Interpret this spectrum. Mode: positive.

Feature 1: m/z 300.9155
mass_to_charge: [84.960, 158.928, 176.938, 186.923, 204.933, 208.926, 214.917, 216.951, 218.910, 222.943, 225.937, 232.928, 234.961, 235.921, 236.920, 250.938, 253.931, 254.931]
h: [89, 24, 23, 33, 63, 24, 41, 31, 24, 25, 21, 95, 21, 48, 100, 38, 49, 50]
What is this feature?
Likely inorganic or metal-containing ion. tR 0.2 min.

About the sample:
Organism or sample type: Homo sapiens
Acquired on: Q Exactive
Material: blood plasma
Title: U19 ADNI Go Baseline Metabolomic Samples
Keywords: plasma
Repository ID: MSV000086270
